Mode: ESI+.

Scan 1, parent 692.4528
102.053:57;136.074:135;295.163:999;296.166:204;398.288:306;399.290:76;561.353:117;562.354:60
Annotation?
Tentative composition C37H62N3O9+. Confidence 0.51. Retention 1475 s.
Fragment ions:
  102.053 C4H8NO2+
  136.074 C8H10NO+
  295.163 C15H23N2O4+
  562.354 C35H48NO5+

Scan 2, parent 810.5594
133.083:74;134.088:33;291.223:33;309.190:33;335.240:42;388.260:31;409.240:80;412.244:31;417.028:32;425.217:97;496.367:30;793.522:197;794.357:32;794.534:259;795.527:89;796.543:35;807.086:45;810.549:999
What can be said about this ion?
Tentative composition C41H80NO14+. This scan alone may not settle the call. Confidence 0.79. Retention 1513 s.
Fragment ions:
  309.190 C14H29O7+
  335.240 C17H35O6+
  388.260 C27H34NO+
  425.217 C22H33O8+
  793.522 C41H77O14+
  796.543 C40H78NO14+
  810.549 precursor

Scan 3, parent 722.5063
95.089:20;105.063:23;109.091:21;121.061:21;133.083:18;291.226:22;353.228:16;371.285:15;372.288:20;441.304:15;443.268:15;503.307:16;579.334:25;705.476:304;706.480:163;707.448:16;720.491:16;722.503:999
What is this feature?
C37H72NO12+; most likely C37H68O12 as [M+NH4]+. No structure assigned. This scan alone may not settle the call. Confidence 0.75. Retention 1521 s.
Fragment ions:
  372.288 C24H38NO2+
  441.304 C21H45O9+
  503.307 C22H47O12+
  579.334 C28H51O12+
  705.476 C37H69O12+
  722.503 precursor
Structure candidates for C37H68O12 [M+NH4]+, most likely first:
  CCCCCCCCCc1ccc(OCCOCCOCCOCCOCCOCCOCCOCCOCCOCCOCCO)cc1, p=0.35
  CCCCCCC(C)(C)c1ccc(OCCOCCOCCOCCOCCOCCOCCOCCOCCOCCOCCO)cc1, p=0.04
  CCC(C)CCC(CC)c1ccc(OCCOCCOCCOCCOCCOCCOCCOCCOCCOCCOCCO)cc1, p=0.03
  something else, p=0.58

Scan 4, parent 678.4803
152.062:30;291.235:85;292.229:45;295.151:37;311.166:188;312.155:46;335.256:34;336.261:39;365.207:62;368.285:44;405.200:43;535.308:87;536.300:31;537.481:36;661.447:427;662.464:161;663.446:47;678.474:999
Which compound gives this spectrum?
C35H68NO11+; most likely C35H64O11 as [M+NH4]+. No structure assigned. This scan alone may not settle the call. Confidence 0.85. Retention 1527 s.
Fragment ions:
  292.229 C18H30NO2+
  295.151 C16H23O5+
  311.166 C13H27O8+
  335.256 C21H35O3+
  365.207 C24H29O3+
  535.308 C26H47O11+
  536.300 C25H46NO11+
  537.481 C34H65O4+
  661.447 C35H65O11+
  678.474 precursor
Structure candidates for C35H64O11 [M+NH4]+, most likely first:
  CCCCCCCCCc1ccc(OCCOCCOCCOCCOCCOCCOCCOCCOCCOCCO)cc1, p=0.40
  CC(C)CCCCCCc1ccc(OCCOCCOCCOCCOCCOCCOCCOCCOCCOCCO)cc1, p=0.04
  CCCCCCCCCc1ccccc1OCCOCCOCCOCCOCCOCCOCCOCCOCCOCCO, p=0.03
  CC(C)C(C)CC(C)(C)c1ccc(OCCOCCOCCOCCOCCOCCOCCOCCOCCOCCO)cc1, p=0.03
  CCCCCCC(C)(C)c1ccc(OCCOCCOCCOCCOCCOCCOCCOCCOCCOCCO)cc1, p=0.03
  something else, p=0.47

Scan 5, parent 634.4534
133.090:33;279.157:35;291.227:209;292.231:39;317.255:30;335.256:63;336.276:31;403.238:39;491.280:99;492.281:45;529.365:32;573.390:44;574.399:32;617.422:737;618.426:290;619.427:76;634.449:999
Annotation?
Tentatively Nonoxynol-9, CCCCCCCCCc1ccc(OCCOCCOCCOCCOCCOCCOCCOCCOCCO)cc1 (C33H60O10, [M+NH4]+). Confidence 0.51. Retention 1535 s.
Fragment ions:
  279.157 C16H23O4+
  291.227 C19H31O2+
  335.256 C21H35O3+
  336.276 C17H38NO5+
  491.280 C24H43O10+
  529.365 C29H53O8+
  573.390 C31H57O9+
  617.422 C33H61O10+
  634.449 precursor
Structure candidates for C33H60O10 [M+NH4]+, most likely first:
  Nonoxynol-9, CCCCCCCCCc1ccc(OCCOCCOCCOCCOCCOCCOCCOCCOCCO)cc1, p=0.51
  CCC(C)CCC(CC)c1ccc(OCCOCCOCCOCCOCCOCCOCCOCCOCCO)cc1, p=0.08
  CCC(C)CC(C)(CC)c1ccc(OCCOCCOCCOCCOCCOCCOCCOCCOCCO)cc1, p=0.07
  CCCCCCC(C)(C)c1ccc(OCCOCCOCCOCCOCCOCCOCCOCCOCCO)cc1, p=0.03
  something else, p=0.31

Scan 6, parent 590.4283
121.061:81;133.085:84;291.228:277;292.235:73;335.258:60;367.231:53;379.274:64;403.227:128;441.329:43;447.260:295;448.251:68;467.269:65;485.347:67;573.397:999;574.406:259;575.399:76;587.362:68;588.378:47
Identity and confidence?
Tentative composition C31H60NO9+. Confidence 0.57. Retention 1539 s.
Fragment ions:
  291.228 C19H31O2+
  367.231 C17H35O8+
  403.227 C20H35O8+
  441.329 C29H45O3+
  447.260 C22H39O9+
  448.251 C21H38NO9+
  485.347 C27H49O7+
  573.397 C31H57O9+
Structure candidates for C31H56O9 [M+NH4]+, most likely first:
  CCCCCCCCCc1ccc(OCCOCCOCCOCCOCCOCCOCCOCCO)cc1, p=0.13
  CCCCCCC(C)(C)c1ccc(OCCOCCOCCOCCOCCOCCOCCOCCO)cc1, p=0.07
  something else, p=0.80

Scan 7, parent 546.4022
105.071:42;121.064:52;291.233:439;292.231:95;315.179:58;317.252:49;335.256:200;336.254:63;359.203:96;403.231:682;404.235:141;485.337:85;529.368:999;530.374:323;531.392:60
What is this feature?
C29H56NO8+; most likely C29H52O8 as [M+NH4]+. No structure assigned. Confidence 0.88. Retention 1548 s.
Fragment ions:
  121.064 C8H9O+
  291.233 C19H31O2+
  315.179 C16H27O6+
  359.203 C18H31O7+
  403.231 C20H35O8+
  529.368 C29H53O8+
Structure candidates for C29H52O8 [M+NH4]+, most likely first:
  CCCCCCC(C)(C)c1ccc(OCCOCCOCCOCCOCCOCCOCCO)cc1, p=0.08
  CCCCCCCCCc1ccc(OCCOCCOCCOCCOCCOCCOCCO)cc1, p=0.05
  something else, p=0.87

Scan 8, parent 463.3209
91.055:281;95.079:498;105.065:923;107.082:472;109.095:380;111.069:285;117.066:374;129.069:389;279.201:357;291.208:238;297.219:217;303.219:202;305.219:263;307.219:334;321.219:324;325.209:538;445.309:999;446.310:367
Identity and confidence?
Losses from the precursor: H2O to 445.309. Formula candidates: C26H43N2O5+ 0.33. Retention 1557 s.

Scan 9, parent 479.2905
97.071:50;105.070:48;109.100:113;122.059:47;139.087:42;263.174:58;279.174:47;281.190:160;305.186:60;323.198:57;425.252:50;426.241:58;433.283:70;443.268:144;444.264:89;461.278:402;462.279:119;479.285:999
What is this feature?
C29H39N2O4+; most likely C29H38N2O4 as [M+H]+. No structure assigned. Confidence 0.81. Retention 1595 s.
Fragment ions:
  105.070 C8H9+
  109.100 C8H13+
  122.059 C7H8NO+
  139.087 C7H11N2O+
  263.174 C15H23N2O2+
  279.174 C20H23O+
  281.190 C20H25O+
  426.241 C29H32NO2+
  433.283 C28H37N2O2+
  443.268 C29H35N2O2+
  461.278 C29H37N2O3+
  479.285 precursor
Structure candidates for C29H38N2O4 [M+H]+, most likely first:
  Ikarugamycin, CCC1C(C)CC2C1C=CC1C3CC=CC(=O)NCCCC4NC(=O)C(=C(O)C=CC3CC12)C4=O, p=0.30
  pactamide C, CCC1CC2CC3C=CC=CC(=O)NCCCC4NC(=O)C(=C4O)C(=O)C=CC=CCC3C2C1C, p=0.04
  something else, p=0.66

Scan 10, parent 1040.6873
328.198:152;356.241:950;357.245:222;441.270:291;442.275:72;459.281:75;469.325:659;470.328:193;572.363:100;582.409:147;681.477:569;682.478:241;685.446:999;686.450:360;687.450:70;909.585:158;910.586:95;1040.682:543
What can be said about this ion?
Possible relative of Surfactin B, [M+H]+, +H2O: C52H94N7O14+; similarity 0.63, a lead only. Retention 1613 s.

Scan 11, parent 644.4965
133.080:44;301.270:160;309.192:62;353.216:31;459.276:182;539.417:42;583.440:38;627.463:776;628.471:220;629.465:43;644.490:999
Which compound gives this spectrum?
C32H70NO11+; most likely C32H66O11 as [M+NH4]+. No structure assigned. Confidence 0.75. Retention 1614 s.
Fragment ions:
  301.270 C18H37O3+
  353.216 C16H33O8+
  459.276 C20H43O11+
  539.417 C28H59O9+
  583.440 C30H63O10+
  627.463 C32H67O11+
  644.490 precursor
Structure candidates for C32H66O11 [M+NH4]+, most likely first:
  CCCCCCCCCCCCOCCOCCOCCOCCOCCOCCOCCOCCOCCOCCO, p=0.49
  something else, p=0.51

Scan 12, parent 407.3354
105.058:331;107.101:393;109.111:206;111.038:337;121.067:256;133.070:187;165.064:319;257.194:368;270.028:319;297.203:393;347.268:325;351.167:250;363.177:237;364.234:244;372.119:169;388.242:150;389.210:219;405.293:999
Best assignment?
The ion is C22H47O6+. This ion alone may not settle the call. Some main peaks are unassigned, so the spectrum may be mixed. Retention 1644 s.

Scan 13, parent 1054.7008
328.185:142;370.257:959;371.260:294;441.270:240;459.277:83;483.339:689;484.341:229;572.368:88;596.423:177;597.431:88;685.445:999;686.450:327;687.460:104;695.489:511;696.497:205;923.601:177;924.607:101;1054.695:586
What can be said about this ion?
Tentative composition C53H96N7O14+. This ion alone may not settle the call. Confidence 0.61. Retention 1659 s.

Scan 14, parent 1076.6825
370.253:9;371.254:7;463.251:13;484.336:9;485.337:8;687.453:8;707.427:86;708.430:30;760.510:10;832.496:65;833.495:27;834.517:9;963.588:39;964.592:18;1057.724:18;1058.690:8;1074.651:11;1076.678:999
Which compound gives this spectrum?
Tentative composition C53H95N7NaO14+. This ion alone may not settle the call. Confidence 0.72. Retention 1662 s.

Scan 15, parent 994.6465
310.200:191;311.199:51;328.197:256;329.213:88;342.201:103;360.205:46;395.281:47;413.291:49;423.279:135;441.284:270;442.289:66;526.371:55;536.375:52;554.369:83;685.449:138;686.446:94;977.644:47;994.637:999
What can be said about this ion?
C50H88N7O13+; most likely C50H87N7O13 as [M+H]+. No structure assigned. Likely class: Peptidomimetics. Confidence 0.76. Retention 1670 s.

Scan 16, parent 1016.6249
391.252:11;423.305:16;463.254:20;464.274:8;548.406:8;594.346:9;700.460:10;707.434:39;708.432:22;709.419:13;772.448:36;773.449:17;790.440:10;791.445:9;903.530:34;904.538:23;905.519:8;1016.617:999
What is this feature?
C50H87N7NaO13+; most likely C50H87N7O13 as [M+Na]+. No structure assigned. Likely class: Peptidomimetics. Confidence 0.75. Retention 1671 s.
Structure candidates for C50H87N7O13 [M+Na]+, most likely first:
  Lipopeptide NO, CC(C)CCCCCCC1CC(=O)NC(CCC(=O)O)C(=O)NC(CC(C)C)C(=O)NC(CC(C)C)C(=O)NC(C(C)C)C(=O)NC(CC(=O)O)C(=O)NC(CC(C)C)C(=O)NC(CC(C)C)C(=O)O1, p=0.19
  CCCCCCCCCC1CC(=O)NC(CCC(=O)O)C(=O)NC(CC(C)C)C(=O)NC(CC(C)C)C(=O)NC(C(C)C)C(=O)NC(CC(=O)O)C(=O)NC(CC(C)C)C(=O)NC(CC(C)C)C(=O)O1, p=0.07
  something else, p=0.74

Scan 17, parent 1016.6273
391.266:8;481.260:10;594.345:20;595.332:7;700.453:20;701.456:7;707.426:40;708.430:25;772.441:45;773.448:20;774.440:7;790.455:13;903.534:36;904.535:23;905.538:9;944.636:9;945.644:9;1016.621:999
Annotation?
Tentative composition C50H87N7NaO13+. This scan alone may not settle the call. Confidence 0.75. Retention 1691 s.
Structure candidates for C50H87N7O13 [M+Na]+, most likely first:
  Lipopeptide NO, CC(C)CCCCCCC1CC(=O)NC(CCC(=O)O)C(=O)NC(CC(C)C)C(=O)NC(CC(C)C)C(=O)NC(C(C)C)C(=O)NC(CC(=O)O)C(=O)NC(CC(C)C)C(=O)NC(CC(C)C)C(=O)O1, p=0.10
  CCCCCCCCCC1CC(=O)NC(CCC(=O)O)C(=O)NC(CC(C)C)C(=O)NC(CC(C)C)C(=O)NC(C(C)C)C(=O)NC(CC(=O)O)C(=O)NC(CC(C)C)C(=O)NC(CC(C)C)C(=O)O1, p=0.06
  something else, p=0.84

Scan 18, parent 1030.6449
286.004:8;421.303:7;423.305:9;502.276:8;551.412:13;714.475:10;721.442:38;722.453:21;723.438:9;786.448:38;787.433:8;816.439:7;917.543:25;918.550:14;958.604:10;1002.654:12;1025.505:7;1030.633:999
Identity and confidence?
C51H89N7NaO13+; most likely C51H89N7O13 as [M+Na]+. No structure assigned. This ion alone may not settle the call. Confidence 0.70. Retention 1724 s.

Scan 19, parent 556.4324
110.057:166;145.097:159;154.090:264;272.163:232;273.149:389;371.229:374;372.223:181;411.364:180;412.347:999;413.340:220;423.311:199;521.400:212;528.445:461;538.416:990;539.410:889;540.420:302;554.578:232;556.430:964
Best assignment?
Losses from the precursor: H2O to 538.416. Retention 1726 s.

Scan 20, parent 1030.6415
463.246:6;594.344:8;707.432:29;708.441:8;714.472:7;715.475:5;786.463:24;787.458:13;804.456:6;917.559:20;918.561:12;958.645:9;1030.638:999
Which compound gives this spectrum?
C51H89N7NaO13+; most likely C51H89N7O13 as [M+Na]+. No structure assigned. This ion alone may not settle the call. Confidence 0.75. Retention 1736 s.

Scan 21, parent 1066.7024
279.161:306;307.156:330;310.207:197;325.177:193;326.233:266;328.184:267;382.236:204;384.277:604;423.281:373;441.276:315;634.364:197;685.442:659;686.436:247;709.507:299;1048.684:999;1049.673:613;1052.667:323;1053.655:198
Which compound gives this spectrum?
Losses from the precursor: NH3 to 1049.673, H2O to 1048.684. Retention 1757 s.

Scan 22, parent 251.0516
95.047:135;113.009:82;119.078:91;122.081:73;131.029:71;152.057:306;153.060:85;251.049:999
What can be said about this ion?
Formula candidates: C8H15N2O3S2+ 0.27. Retention 1766 s.

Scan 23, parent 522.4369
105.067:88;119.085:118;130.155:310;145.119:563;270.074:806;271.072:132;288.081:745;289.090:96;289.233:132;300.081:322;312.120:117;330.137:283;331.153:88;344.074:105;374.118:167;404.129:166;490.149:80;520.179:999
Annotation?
The ion is C28H60NO7+. This scan alone may not settle the call. Some main peaks are unassigned, so the spectrum may be mixed. Retention 1768 s.

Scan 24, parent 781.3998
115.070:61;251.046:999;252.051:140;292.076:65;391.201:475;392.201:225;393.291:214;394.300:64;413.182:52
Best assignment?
Tentative composition C44H63O8P2+. This ion alone may not settle the call. Confidence 0.68. Retention 1778 s.

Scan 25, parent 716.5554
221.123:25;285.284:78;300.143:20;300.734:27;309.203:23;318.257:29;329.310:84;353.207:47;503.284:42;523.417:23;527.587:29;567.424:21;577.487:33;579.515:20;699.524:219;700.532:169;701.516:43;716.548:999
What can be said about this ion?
The ion is C36H78NO12+. This scan alone may not settle the call. Retention 1802 s.

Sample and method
Organism: Bacillus velezensis
Mass spectrometer: micrOTOF-Q II
This injection: medium: A1 liquid medium; insecticidal activity class: C; extract: ethyl acetate; method: C18 reverse phase, ESI positive, micrOTOF-Q II; material: bacterial culture extract
Project: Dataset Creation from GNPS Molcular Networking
Tags: Marine, Bacteria
MassIVE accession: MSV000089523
